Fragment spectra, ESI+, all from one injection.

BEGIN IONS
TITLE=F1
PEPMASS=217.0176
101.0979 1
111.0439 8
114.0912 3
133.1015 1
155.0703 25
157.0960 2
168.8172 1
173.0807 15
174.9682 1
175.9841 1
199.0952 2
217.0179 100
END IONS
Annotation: Small ions: 111.0439 C6H7O2+. No confident formula. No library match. Observed at 30.7 min.

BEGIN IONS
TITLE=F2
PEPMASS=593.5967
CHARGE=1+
275.2589 1
284.2955 100 C18H38NO+
293.3116 1
310.2958 16
340.0300 3
509.2909 1
510.2571 1
512.2358 1
532.7407 1
533.4488 3
534.1249 1
535.3613 2
549.4235 1
567.2803 2
575.4481 7
576.4758 2
584.9380 4
585.5625 3
END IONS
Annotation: Tentative composition C38H77N2O2+. Observed at 30.8 min.

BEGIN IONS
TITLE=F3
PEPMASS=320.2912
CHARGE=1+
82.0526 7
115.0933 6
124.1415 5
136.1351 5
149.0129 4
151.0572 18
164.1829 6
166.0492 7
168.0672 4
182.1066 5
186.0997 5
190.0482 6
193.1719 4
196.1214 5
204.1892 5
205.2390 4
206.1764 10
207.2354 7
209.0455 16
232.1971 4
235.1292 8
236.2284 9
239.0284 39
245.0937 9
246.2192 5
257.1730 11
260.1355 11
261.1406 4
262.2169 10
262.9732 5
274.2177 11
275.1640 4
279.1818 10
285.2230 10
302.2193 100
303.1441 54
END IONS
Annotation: Tentative composition C19H39NNaO+. Another ion of the same compound would help confirm this. Some main peaks are unassigned, so the spectrum may be mixed. Observed at 30.8 min.

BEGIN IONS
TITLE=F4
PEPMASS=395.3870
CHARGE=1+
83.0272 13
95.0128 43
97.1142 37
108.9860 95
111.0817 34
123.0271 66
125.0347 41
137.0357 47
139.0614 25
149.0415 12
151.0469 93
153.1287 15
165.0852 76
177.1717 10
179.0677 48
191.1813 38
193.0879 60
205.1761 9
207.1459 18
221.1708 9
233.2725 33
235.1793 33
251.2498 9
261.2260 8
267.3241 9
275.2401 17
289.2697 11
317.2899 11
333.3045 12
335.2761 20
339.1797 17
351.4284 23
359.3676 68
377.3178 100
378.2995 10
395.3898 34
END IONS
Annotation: Ion formula C26H51O2+; adduct and structure open. A better scan would help confirm this. Some main peaks are unassigned, so the spectrum may be mixed. Observed at 30.8 min.

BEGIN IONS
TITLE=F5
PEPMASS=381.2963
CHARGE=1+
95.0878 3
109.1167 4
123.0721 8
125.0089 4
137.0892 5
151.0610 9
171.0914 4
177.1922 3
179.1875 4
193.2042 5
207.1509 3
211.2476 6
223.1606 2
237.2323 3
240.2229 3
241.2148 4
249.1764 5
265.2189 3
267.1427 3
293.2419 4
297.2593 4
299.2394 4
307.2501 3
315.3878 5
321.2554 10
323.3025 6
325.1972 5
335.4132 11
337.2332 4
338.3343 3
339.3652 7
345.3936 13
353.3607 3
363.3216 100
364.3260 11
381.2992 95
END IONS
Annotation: Tentative composition C21H42NaO4+. Another ion of the same compound would help confirm this. Some main peaks are unassigned, so the spectrum may be mixed. Observed at 30.9 min.

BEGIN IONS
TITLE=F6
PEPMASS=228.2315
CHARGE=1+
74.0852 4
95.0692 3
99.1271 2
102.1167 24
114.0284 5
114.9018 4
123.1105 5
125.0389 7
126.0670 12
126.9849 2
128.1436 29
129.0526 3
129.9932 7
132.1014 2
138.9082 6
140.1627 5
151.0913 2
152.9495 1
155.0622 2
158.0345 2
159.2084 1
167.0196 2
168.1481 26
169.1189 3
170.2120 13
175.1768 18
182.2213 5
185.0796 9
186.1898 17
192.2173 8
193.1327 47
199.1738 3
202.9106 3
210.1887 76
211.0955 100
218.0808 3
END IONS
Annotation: Tentative composition C14H30NO+. A better scan would help confirm this. Some main peaks are unassigned, so the spectrum may be mixed. Observed at 31.0 min.

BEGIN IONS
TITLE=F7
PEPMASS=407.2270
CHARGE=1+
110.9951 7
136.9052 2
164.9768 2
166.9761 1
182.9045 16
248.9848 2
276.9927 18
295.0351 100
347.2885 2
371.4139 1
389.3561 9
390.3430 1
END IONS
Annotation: Ion formula C20H39O4S2+; adduct and structure open. A better scan would help confirm this. Some main peaks are unassigned, so the spectrum may be mixed. Observed at 31.1 min.

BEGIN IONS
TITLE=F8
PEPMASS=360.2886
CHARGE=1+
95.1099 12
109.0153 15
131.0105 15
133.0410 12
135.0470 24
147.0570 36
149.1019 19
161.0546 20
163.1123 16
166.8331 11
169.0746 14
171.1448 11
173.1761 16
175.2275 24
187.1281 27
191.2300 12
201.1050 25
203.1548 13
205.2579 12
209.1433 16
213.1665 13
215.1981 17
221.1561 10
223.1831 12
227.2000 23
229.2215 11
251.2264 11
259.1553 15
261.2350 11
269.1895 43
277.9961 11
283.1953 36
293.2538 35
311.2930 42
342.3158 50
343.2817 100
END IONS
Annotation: Ion formula C23H38NO2+; adduct and structure open. A better scan would help confirm this. Some main peaks are unassigned, so the spectrum may be mixed. Observed at 31.1 min.

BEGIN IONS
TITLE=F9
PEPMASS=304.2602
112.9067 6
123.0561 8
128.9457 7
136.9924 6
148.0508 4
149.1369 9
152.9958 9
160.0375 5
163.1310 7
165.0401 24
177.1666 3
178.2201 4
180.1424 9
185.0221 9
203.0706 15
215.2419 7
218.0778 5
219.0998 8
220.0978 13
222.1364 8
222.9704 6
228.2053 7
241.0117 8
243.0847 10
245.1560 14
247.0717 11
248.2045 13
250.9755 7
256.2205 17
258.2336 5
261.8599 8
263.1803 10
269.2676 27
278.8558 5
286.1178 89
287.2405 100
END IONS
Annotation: Ion formula C18H35NNaO+; adduct and structure open. Another ion of the same compound would help confirm this. Some main peaks are unassigned, so the spectrum may be mixed. Observed at 31.2 min.

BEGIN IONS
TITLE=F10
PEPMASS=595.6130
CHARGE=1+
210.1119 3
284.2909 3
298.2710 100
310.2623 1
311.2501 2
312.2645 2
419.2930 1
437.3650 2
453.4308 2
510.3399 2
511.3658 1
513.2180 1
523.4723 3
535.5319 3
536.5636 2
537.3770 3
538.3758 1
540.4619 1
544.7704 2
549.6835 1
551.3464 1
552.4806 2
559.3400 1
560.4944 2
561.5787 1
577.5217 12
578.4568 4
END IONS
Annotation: Tentative composition C38H79N2O2+. A better scan would help confirm this. Some main peaks are unassigned, so the spectrum may be mixed. Observed at 31.2 min.

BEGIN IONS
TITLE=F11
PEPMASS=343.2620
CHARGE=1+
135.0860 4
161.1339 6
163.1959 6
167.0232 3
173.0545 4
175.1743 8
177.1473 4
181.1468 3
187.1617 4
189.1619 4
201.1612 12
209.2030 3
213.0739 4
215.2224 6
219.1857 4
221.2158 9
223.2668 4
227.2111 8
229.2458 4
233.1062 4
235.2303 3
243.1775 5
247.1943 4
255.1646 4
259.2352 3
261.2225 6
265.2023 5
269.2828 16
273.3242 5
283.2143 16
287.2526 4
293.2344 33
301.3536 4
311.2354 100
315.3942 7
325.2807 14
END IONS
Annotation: Ion formula C23H35O2+; adduct and structure open. A better scan would help confirm this. Observed at 31.3 min.

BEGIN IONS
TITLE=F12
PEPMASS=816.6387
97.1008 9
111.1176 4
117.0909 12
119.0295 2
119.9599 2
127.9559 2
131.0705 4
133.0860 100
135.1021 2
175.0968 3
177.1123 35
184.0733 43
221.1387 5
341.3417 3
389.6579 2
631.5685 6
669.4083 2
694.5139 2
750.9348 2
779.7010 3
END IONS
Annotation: Small ions: 133.0860 C6H13O3+, 117.0909 C6H13O2+, 97.1008 C7H13+. No confident formula. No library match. Observed at 31.3 min.

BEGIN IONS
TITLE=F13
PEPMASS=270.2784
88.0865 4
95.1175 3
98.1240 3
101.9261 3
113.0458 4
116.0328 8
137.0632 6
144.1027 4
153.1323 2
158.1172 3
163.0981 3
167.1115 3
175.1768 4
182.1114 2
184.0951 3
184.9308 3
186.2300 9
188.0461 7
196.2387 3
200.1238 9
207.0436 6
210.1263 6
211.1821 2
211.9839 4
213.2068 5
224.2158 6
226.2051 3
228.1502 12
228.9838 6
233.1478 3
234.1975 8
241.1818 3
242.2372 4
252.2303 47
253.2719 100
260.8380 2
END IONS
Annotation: Ion formula C17H36NO+; adduct and structure open. A better scan would help confirm this. Some main peaks are unassigned, so the spectrum may be mixed. Observed at 31.3 min.

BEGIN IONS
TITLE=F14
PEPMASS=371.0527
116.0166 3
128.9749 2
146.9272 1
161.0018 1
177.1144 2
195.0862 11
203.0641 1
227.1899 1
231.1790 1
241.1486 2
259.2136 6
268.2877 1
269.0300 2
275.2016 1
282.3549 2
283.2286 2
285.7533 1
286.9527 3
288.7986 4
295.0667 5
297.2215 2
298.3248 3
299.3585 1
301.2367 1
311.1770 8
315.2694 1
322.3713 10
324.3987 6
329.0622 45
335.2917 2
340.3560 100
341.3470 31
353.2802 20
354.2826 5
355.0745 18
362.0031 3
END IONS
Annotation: Reads as metal adduct ion. A better scan would help confirm this. Observed at 31.3 min.

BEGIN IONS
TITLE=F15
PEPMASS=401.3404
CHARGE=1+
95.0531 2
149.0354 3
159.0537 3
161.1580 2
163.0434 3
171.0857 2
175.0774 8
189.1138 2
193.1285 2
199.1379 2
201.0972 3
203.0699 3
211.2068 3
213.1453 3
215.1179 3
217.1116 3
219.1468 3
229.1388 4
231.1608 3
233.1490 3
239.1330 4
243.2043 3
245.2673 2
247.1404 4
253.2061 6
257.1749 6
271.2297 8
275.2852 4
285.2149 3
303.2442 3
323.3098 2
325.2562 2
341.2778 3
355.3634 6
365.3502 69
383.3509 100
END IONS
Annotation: Ion formula C27H45O2+; adduct and structure open. A better scan would help confirm this. Some main peaks are unassigned, so the spectrum may be mixed. Observed at 31.4 min.

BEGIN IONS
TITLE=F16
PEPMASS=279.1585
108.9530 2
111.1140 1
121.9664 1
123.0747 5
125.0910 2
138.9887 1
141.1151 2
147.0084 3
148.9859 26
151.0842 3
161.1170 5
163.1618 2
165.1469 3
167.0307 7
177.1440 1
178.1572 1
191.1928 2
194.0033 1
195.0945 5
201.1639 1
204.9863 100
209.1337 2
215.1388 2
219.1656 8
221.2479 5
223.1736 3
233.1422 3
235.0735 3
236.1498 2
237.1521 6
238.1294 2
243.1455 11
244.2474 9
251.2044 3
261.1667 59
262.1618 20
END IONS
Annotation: Ion formula C16H23O4+; adduct and structure open. A better scan would help confirm this. Some main peaks are unassigned, so the spectrum may be mixed. Observed at 31.5 min.

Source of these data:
Source: Homo sapiens
MS platform: LTQ Orbitrap Velos
Study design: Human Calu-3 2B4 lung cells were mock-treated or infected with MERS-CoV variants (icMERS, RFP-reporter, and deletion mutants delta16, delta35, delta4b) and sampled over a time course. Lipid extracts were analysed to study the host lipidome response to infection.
This injection: method: lipidomics, positive mode; treatment: mock infection; time: 24 hours; material: Calu-3 2B4 cells
Study: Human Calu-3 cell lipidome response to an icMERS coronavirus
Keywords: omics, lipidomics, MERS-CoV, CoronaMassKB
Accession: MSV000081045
